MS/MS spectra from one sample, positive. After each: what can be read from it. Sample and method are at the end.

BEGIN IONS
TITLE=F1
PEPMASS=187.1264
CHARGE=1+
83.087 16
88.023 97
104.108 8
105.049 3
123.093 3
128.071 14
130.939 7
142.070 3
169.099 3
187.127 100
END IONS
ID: Small ions: 83.087 C6H11+. Elutes at 7.3 min.

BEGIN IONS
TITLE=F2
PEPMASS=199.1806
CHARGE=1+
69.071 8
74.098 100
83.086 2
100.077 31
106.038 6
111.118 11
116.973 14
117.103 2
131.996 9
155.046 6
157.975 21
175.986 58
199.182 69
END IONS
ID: Small ions: 111.118 C8H15+, 100.077 C5H10NO+, 74.098 C4H12N+, 69.071 C5H9+. Elutes at 7.3 min.

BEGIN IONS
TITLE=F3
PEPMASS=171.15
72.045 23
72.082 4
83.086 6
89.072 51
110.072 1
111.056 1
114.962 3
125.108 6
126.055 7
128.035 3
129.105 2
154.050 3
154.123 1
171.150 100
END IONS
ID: Small ions: 125.108 C7H13N2+, 89.072 C3H9N2O+, 83.086 C6H11+, 72.082 C4H10N+, 72.045 C3H6NO+. Elutes at 7.6 min.

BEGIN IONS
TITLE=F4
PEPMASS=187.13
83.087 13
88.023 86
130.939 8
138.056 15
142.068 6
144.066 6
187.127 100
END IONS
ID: No annotation. Elutes at 7.6 min.

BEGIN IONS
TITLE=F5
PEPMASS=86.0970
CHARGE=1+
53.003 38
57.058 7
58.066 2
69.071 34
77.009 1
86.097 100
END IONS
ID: Small ions: 69.071 C5H9+, 58.066 C3H8N+. Elutes at 7.7 min.

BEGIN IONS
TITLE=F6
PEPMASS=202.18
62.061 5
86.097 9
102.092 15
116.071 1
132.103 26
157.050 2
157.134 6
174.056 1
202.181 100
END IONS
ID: Small ions: 157.134 C8H17N2O+, 132.103 C6H14NO2+, 102.092 C5H12NO+, 86.097 C5H12N+, 62.061 C2H8NO+. Commonly read as 86.097 (leucine or isoleucine immonium), though other structures fit. Elutes at 7.7 min.

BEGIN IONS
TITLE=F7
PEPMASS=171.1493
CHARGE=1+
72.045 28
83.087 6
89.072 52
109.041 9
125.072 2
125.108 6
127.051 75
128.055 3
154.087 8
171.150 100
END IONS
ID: Small ions: 125.108 C7H13N2+, 89.072 C3H9N2O+, 83.087 C6H11+, 72.045 C3H6NO+. Elutes at 7.8 min.

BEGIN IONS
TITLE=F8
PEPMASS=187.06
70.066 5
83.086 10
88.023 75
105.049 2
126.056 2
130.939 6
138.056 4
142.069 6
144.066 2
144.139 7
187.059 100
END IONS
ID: Small ions: 138.056 C7H8NO2+, 83.086 C6H11+. Elutes at 7.8 min.

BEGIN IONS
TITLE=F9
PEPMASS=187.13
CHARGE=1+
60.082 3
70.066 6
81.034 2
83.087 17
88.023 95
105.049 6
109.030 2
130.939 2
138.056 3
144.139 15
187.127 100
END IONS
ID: Unknown. Elutes at 7.8 min.

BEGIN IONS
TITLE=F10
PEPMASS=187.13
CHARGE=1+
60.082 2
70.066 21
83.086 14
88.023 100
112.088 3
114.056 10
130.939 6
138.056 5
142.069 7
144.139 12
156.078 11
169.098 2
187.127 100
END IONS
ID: No confident match or formula. Elutes at 8.0 min.

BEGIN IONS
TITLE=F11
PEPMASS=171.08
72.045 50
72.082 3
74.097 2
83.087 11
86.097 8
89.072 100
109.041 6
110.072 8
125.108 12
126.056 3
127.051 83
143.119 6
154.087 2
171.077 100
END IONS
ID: Small ions: 83.087 C6H11+. Elutes at 8.0 min.

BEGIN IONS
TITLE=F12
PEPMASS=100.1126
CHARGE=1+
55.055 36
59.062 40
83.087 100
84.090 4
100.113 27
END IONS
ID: Small ions: 83.087 C6H11+. Elutes at 8.0 min.

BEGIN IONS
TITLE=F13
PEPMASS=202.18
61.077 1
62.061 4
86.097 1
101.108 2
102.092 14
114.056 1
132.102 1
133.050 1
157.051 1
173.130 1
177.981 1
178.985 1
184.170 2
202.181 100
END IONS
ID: Small ions: 102.092 C5H12NO+, 86.097 C5H12N+. Elutes at 8.1 min.

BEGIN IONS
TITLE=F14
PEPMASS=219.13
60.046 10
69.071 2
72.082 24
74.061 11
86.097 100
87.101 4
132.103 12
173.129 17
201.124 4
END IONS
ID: Small ions: 86.097 C5H12N+, 74.061 C3H8NO+, 72.082 C4H10N+, 60.046 C2H6NO+. Commonly read as 86.097 (leucine or isoleucine immonium), though other structures fit. Elutes at 8.1 min.

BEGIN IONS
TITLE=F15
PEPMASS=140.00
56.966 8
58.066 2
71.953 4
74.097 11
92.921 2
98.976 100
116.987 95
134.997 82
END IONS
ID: Reads as inorganic or metal-containing ion. Elutes at 8.1 min.

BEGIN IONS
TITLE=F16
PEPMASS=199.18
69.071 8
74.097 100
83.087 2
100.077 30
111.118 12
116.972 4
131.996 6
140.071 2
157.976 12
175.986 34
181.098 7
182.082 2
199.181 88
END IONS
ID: Small ions: 111.118 C8H15+, 100.077 C5H10NO+, 74.097 C4H12N+, 69.071 C5H9+. Elutes at 8.1 min.

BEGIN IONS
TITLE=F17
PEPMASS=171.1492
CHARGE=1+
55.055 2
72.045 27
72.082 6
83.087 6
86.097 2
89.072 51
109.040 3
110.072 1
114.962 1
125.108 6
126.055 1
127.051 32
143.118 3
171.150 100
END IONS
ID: Small ions: 125.108 C7H13N2+, 89.072 C3H9N2O+, 83.087 C6H11+, 72.082 C4H10N+, 72.045 C3H6NO+. Elutes at 8.1 min.

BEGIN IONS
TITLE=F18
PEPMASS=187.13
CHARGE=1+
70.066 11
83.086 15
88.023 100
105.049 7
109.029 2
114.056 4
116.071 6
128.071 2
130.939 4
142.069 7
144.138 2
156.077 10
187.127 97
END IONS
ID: No confident match or formula. Elutes at 8.2 min.

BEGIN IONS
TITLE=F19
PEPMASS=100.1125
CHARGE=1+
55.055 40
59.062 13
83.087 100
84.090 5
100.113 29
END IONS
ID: Small ions: 83.087 C6H11+. Elutes at 8.2 min.

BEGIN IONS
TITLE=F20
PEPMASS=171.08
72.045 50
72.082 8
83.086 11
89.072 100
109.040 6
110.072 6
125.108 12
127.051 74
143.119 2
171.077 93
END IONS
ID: Small ions: 83.086 C6H11+. Elutes at 8.2 min.

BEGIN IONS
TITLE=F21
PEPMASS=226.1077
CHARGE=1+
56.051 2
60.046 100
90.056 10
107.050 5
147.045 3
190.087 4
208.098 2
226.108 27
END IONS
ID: Small ions: 107.050 C7H7O+, 90.056 C3H8NO2+. Elutes at 8.3 min.

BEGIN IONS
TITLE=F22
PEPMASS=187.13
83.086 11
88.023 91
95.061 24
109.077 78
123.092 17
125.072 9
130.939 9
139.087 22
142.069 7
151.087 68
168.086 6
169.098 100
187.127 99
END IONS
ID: Unknown. Elutes at 8.3 min.

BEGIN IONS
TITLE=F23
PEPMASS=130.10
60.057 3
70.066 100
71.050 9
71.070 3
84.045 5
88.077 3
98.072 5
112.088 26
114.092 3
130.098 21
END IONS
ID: Small ions: 84.045 C4H6NO+, 71.050 C4H7O+, 70.066 C4H8N+. Commonly read as 70.066 (proline immonium), though other structures fit. Elutes at 8.3 min.

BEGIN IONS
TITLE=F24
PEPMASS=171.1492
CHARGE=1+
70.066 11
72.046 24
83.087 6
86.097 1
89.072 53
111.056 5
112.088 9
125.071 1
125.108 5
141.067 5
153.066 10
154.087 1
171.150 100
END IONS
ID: Small ions: 125.108 C7H13N2+, 89.072 C3H9N2O+, 83.087 C6H11+, 72.046 C3H6NO+, 70.066 C4H8N+. Commonly read as 70.066 (proline immonium), though other structures fit. Elutes at 8.5 min.

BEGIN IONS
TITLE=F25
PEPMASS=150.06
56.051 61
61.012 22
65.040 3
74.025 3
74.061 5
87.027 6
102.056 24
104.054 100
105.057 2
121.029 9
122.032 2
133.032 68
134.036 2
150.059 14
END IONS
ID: Small ions: 102.056 C4H8NO2+, 74.061 C3H8NO+. Elutes at 8.5 min.

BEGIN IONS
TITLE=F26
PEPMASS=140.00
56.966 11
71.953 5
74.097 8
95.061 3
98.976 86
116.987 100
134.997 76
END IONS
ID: Reads as inorganic or metal-containing ion. Elutes at 8.5 min.

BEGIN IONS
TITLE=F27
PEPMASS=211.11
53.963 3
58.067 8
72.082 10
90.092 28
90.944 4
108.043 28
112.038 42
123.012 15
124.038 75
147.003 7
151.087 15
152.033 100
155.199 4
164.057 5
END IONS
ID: Small ions: 90.092 C4H12NO+, 72.082 C4H10N+. Elutes at 8.5 min.

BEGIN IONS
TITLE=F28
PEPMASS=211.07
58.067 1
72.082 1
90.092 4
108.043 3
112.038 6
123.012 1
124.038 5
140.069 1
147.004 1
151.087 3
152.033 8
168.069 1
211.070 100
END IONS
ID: Small ions: 72.082 C4H10N+. Elutes at 8.5 min.

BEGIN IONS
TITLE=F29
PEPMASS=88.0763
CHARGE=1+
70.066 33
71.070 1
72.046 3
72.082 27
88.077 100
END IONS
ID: Small ions: 72.082 C4H10N+, 72.046 C3H6NO+, 70.066 C4H8N+. Commonly read as 70.066 (proline immonium), though other structures fit. Elutes at 8.5 min.

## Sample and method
Acquired on: Q Exactive
Preparation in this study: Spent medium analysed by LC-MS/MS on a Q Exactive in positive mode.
Method: Q Exactive, positive mode, LC-MS/MS
Treatment: no bacteria (control)
Run type: medium control
Material: spent medium
Study: Avena isolates exudates uptake
